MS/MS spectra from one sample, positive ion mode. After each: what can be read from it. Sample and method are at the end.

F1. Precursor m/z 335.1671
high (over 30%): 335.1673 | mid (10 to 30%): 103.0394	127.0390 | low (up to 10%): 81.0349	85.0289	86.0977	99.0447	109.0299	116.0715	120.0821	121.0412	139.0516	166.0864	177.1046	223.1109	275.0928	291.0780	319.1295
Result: Low-mass fragments fit 127.0390 C6H7O3+, 116.0715 C5H10NO2+, 103.0394 C4H7O3+, 99.0447 C5H7O2+, 85.0289 C4H5O2+. No formula scored well. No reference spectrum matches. tR 1.2 min.

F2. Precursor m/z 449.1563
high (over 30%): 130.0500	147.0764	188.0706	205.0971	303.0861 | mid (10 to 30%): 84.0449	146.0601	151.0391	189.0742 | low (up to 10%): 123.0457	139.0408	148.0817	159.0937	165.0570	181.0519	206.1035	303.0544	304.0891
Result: Likely formula C21H24N2O9 ([M+H]+, ion C21H25N2O9+). tR 1.1 min.
Possible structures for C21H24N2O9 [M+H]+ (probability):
- 0.15 NC(=O)CCC(NCc1c(O)cc(O)c2c1OC(c1ccc(O)c(O)c1)C(O)C2)C(=O)O (in silico)
- 0.85 something else

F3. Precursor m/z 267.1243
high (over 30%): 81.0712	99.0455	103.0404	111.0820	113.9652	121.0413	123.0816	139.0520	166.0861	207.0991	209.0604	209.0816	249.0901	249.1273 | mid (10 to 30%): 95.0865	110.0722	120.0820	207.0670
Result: No formula scored well. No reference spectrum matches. tR 1.2 min.

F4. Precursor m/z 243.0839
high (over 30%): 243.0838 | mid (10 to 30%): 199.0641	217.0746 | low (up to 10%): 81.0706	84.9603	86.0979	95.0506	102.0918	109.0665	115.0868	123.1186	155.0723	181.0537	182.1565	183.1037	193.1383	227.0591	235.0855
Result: Low-mass fragments fit 81.0706 C6H9+. No formula scored well. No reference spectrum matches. tR 1.0 min.

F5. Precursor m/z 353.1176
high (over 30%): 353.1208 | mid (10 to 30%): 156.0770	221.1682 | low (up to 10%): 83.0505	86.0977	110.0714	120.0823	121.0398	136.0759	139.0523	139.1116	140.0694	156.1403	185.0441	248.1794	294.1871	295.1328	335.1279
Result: Low-mass fragments fit 156.0770 C6H10N3O2+, 136.0759 C8H10NO+, 110.0714 C5H8N3+. Possible markers: 136.0759 (tyrosine immonium), 110.0714 (histidine immonium). No formula scored well. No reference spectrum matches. tR 1.1 min.

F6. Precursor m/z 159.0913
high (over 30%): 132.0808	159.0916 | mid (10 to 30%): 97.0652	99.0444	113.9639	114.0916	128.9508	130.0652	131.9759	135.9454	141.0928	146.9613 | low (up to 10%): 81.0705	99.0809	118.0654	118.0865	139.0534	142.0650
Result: Neutral losses: NH3 to 142.0650, HCN to 132.0808. Likely formula C10H10N2 ([M+H]+, ion C10H11N2+). tR 1.0 min.

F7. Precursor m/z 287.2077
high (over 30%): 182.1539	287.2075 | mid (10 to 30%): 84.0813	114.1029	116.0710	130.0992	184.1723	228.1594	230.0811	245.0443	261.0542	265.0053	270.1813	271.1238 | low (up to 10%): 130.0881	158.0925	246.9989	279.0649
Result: Neutral losses: NH3 to 270.1813. Low-mass fragments fit 158.0925 C6H12N3O2+, 116.0710 C5H10NO2+, 114.1029 C5H12N3+, 84.0813 C5H10N+. Possible markers: 84.0813 (lysine or pipecolate immonium). No formula scored well. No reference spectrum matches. tR 1.1 min.

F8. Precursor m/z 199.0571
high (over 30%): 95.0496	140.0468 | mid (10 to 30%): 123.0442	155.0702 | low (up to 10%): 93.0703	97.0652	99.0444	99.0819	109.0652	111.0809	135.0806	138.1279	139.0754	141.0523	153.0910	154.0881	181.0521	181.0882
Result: No formula scored well. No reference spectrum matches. tR 1.1 min.

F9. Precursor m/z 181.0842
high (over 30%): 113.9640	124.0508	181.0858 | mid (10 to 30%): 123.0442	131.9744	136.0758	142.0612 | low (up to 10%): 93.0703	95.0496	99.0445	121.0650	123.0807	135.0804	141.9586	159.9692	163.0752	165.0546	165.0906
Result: The ion is C8H14NaO3+. Another ion of the same compound would help confirm this. tR 1.2 min.

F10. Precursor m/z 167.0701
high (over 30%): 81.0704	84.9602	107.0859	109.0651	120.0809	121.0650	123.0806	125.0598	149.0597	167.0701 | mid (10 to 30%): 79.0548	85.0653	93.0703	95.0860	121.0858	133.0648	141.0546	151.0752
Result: Neutral losses: H2O to 149.0597, C2H2O to 125.0598, CH2O2 to 121.0650, C3H2O3 to 81.0704. Low-mass fragments fit 125.0598 C7H9O2+, 121.0650 C8H9O+, 109.0651 C7H9O+, 107.0859 C8H11+, 95.0860 C7H11+, 93.0703 C7H9+, 85.0653 C5H9O+, 81.0704 C6H9+. No formula scored well. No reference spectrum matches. tR 1.2 min.

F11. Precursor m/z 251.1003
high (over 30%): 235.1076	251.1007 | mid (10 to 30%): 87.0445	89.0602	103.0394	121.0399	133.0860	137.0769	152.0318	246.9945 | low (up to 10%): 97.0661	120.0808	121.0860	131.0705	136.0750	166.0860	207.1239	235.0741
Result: Likely formula C10H16N2O4 ([M+Na]+, ion C10H16N2NaO4+). A better scan would help confirm this. tR 1.1 min.
Possible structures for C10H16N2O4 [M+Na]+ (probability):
- 0.23 Pyroglutamylvaline, CC(C)C(NC(=O)C1CCC(=O)N1)C(=O)O
- 0.77 something else

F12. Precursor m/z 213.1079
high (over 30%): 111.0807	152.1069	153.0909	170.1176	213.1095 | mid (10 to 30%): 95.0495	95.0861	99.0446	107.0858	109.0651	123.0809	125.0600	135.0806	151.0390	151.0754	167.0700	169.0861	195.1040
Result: Low-mass fragments fit 95.0861 C7H11+, 95.0495 C6H7O+. No formula scored well. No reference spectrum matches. tR 1.3 min.

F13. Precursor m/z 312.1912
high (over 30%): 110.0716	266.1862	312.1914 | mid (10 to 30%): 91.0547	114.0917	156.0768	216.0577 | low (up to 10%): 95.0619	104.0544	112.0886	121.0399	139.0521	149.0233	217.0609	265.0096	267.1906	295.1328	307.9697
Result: Neutral losses: CH2O2 to 266.1862. Likely formula C15H25N3O4 ([M+H]+, ion C15H26N3O4+). Likely class: Carboxylic acids and derivatives. tR 1.1 min.

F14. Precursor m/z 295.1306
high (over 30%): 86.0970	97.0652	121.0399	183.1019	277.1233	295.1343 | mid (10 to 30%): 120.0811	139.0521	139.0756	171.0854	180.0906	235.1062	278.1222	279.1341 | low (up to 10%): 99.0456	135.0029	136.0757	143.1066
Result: Low-mass fragments fit 136.0757 C8H10NO+, 120.0811 C8H10N+, 97.0652 C6H9O+, 86.0970 C5H12N+. Possible markers: 120.0811 (phenylalanine immonium), 86.0970 (leucine or isoleucine immonium). No formula scored well. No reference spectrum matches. tR 1.0 min.

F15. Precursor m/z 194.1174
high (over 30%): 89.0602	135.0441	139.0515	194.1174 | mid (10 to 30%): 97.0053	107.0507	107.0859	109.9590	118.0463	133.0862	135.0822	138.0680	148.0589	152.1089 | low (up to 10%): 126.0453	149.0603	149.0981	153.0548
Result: Neutral losses: C2H7N to 149.0603, C3H9N to 135.0441. The ion is C11H16NO2+. tR 1.0 min.

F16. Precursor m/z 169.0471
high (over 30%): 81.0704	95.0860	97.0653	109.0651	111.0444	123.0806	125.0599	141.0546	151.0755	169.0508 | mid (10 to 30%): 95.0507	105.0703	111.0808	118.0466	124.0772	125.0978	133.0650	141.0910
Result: Low-mass fragments fit 97.0653 C6H9O+. No formula scored well. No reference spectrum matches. tR 1.0 min.

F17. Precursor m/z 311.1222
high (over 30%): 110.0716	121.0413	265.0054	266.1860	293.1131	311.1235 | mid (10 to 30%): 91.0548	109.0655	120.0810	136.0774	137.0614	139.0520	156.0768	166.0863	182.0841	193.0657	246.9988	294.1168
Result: Neutral losses: H2O to 293.1131. Best ion formula, uncertain: C12H20N2NaO6+. The call may need more than this one scan. tR 1.2 min.

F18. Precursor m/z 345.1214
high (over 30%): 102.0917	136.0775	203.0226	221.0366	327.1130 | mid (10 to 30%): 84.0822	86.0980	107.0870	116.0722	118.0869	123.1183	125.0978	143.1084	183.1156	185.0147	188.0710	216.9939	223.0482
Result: Low-mass fragments fit 118.0869 C5H12NO2+, 102.0917 C5H12NO+. No formula scored well. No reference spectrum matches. tR 1.0 min.

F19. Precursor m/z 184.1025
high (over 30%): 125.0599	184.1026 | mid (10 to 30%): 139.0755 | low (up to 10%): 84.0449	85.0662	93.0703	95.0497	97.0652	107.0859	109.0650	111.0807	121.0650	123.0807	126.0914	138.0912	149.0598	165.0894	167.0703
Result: Best ion formula, uncertain: C6H11N6O+. The selected precursor is its M+1 isotope peak. tR 1.0 min.

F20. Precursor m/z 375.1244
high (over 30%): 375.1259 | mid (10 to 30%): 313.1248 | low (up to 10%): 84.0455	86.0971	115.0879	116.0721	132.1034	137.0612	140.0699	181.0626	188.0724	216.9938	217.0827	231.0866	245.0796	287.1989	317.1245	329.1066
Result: Low-mass fragments fit 86.0971 C5H12N+. Possible markers: 86.0971 (leucine or isoleucine immonium). No formula scored well. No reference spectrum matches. tR 1.2 min.

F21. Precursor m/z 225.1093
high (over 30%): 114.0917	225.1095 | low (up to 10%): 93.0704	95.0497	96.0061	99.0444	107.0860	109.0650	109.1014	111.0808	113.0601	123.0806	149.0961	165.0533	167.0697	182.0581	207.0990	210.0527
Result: Neutral losses: H2O to 207.0990. Best ion formula, uncertain: C10H18NaO4+. tR 1.2 min.
Possible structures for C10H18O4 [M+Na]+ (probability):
- 0.12 Sebacic acid, O=C(O)CCCCCCCCC(=O)O
- 0.88 something else

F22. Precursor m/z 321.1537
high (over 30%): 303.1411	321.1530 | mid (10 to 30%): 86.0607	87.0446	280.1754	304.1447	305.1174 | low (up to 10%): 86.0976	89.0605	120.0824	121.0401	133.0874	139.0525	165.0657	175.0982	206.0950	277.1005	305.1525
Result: Low-mass fragments fit 89.0605 C4H9O2+, 87.0446 C4H7O2+, 86.0607 C4H8NO+. No formula scored well. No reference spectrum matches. tR 1.2 min.

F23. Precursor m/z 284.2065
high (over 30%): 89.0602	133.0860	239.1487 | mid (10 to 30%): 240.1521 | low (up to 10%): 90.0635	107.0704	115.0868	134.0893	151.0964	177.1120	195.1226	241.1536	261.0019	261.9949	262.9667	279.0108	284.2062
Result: Neutral losses: C2H7N to 239.1487. [M+NH4]+ of C12H26O6; best candidate, uncertain: 3,6,9,12,15-Pentaoxaheptadecan-1-ol, CCOCCOCCOCCOCCOCCO. tR 1.1 min.
Possible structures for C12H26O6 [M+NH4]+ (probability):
- 0.55 3,6,9,12,15-Pentaoxaheptadecan-1-ol, CCOCCOCCOCCOCCOCCO
- 0.45 something else

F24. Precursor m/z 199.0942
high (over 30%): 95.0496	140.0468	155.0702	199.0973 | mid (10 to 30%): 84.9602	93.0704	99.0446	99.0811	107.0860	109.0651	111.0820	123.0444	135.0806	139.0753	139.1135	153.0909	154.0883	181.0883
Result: Low-mass fragments fit 123.0444 C7H7O2+, 99.0811 C6H11O+. No formula scored well. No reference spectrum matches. tR 1.1 min.

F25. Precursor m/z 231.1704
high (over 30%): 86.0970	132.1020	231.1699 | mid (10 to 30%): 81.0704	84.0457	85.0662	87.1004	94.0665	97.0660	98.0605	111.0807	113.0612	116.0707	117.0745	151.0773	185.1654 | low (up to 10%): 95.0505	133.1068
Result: Neutral losses: CH2O2 to 185.1654. Likely formula C11H22N2O3 ([M+H]+, ion C11H23N2O3+). A better scan would help confirm this. tR 1.2 min.
Possible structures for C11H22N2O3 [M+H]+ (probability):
- 0.19 2-(5-aminopentanoylamino)-4-methylpentanoic acid, CC(C)CC(NC(=O)CCCCN)C(=O)O
- 0.07 Valylleucine, CC(C)CC(NC(=O)C(N)C(C)C)C(=O)O
- 0.74 something else

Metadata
Species named by the depositors: Homo sapiens
MS platform: Q Exactive
Preparation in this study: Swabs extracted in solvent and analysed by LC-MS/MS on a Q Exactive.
Area: driver
Material: car surface swab
Data set: MS Group 3 through 3
